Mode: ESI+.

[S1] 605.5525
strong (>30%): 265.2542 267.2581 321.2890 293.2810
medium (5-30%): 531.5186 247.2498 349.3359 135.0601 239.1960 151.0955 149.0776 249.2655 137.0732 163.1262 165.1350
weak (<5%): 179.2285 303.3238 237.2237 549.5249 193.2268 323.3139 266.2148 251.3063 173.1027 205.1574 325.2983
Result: Tentative composition C39H73O4+. It comes off at 18.7 min.

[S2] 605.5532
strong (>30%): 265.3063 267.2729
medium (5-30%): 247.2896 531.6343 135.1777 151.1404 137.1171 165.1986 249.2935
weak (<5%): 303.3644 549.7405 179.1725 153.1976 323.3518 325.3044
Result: Tentative composition C39H73O4+. Much of the strong signal is not assigned to this ion. It comes off at 18.8 min.

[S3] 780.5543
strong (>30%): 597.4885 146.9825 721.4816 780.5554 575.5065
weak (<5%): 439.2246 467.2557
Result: Losses from the precursor: C3H9N to 721.4816. Peaks explained: 721.4816 C39H71NaO8P+, 575.5065 C37H67O4+, 146.9825 C2H5NaO4P+. Likely formula C42H80NO8P ([M+Na]+, ion C42H80NNaO8P+). It comes off at 18.9 min.

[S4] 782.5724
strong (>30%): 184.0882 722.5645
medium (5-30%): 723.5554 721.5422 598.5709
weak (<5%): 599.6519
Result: Tentative composition C44H81NO8P+. A better scan would help confirm this. It comes off at 19.0 min.

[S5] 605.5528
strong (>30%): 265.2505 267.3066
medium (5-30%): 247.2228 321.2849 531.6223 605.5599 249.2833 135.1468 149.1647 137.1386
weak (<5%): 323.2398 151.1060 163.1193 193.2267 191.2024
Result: Tentative composition C39H73O4+. It comes off at 19.0 min.

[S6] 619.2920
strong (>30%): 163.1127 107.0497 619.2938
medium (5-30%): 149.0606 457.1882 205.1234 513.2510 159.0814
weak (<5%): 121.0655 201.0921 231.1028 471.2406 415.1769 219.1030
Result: Low-mass fragments fit 163.1127 C11H15O+, 107.0497 C7H7O+. Formula candidates: C36H43O9+, score 0.51. If right, neutral C36H42O9, [M+H]+. It comes off at 19.0 min.

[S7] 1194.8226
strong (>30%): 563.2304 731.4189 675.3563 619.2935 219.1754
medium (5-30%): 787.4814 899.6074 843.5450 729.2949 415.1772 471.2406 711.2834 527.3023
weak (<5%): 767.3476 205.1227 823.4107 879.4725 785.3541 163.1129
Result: Peaks explained: 731.4189 C44H59O9+, 675.3563 C40H51O9+. Tentative composition C73H112NO12+. It comes off at 19.0 min.

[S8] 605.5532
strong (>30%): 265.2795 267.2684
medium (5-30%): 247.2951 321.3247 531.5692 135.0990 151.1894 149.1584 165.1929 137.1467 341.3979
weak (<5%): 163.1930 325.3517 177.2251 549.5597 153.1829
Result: Tentative composition C39H73O4+. Much of the strong signal is not assigned to this ion. It comes off at 19.1 min.

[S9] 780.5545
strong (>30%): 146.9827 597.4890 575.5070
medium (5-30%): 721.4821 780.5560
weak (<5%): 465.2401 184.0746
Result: Losses from the precursor: C3H9N to 721.4821. Likely formula C42H80NO8P ([M+Na]+, ion C42H80NNaO8P+). It comes off at 19.2 min.

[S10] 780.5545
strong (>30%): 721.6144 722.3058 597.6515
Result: Composition C42H80NNaO8P+; not identified further. A better scan would help confirm this. Much of the strong signal is not assigned to this ion. It comes off at 19.2 min.

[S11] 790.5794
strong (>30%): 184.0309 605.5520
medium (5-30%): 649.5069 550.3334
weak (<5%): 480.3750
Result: Tentative composition C46H81NO7P+. A better scan would help confirm this. It comes off at 19.3 min.

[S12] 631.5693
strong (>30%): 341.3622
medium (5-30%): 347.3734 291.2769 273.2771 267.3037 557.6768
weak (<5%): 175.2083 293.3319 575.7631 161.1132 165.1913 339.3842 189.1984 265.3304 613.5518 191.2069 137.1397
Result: Tentative composition C41H75O4+. A better scan would help confirm this. Much of the strong signal is not assigned to this ion. It comes off at 19.4 min.

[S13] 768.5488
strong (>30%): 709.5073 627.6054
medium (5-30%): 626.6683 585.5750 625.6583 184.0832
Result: Composition C43H77NO8P+; not identified further. What was isolated is the M+2 isotope of that ion. It comes off at 19.5 min.

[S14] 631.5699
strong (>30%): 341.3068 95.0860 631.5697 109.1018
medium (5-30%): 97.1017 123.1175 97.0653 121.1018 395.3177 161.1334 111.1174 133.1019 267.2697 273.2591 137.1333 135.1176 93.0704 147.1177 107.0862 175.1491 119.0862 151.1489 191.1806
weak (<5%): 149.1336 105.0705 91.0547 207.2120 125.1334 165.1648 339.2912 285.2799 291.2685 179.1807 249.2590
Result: Likely formula C41H76O5 ([M+H-H2O]+, ion C41H75O4+). It comes off at 19.6 min.

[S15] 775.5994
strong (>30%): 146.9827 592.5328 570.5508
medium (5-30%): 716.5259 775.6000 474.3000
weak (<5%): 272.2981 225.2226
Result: Losses from the precursor: C3H9N to 716.5259. Composition C42H84N2O8P+; not identified further. A better scan would help confirm this. It comes off at 19.6 min.

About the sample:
Sample origin: Homo sapiens
Instrument: LTQ Orbitrap Velos
Study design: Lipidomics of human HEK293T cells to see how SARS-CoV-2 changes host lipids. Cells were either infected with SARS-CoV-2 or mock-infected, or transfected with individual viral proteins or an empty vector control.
Strain: HEK293T
Time: 48 h
Material: cells
Treatment: viral protein ORF3a plasmid
Project: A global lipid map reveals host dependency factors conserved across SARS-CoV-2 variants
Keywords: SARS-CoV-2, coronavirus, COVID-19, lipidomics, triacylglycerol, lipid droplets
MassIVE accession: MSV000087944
